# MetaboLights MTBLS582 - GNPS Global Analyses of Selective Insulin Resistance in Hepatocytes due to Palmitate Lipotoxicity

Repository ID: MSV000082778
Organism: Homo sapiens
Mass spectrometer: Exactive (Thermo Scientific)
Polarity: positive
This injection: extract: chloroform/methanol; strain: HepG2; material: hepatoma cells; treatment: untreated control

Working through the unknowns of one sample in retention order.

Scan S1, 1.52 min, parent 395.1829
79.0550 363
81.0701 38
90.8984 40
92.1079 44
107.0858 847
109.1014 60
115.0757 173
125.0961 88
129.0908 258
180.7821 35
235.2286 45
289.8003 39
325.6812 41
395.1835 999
Ion formula probably C22H28NaO5+. A better scan would help confirm this.
Candidates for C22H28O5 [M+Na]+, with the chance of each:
  0.12 Prednylidene, C=C1CC2C3CCC4=CC(=O)C=CC4(C)C3C(O)CC2(C)C1(O)C(=O)CO
  0.88 not listed

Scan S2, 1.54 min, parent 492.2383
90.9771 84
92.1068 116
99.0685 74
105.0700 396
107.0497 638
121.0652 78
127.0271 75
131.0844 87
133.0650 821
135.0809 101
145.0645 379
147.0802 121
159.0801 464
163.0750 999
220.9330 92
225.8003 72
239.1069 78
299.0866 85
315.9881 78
Low-mass fragments fit 135.0809 C9H11O+, 121.0652 C8H9O+, 107.0497 C7H7O+, 105.0700 C8H9+.

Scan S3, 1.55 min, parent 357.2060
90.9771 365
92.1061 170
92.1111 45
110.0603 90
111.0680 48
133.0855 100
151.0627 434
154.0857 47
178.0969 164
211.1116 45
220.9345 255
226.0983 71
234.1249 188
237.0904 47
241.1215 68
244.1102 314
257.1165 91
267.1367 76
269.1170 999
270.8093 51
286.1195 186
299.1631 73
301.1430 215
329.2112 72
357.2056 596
Ion formula probably C22H29O4+.
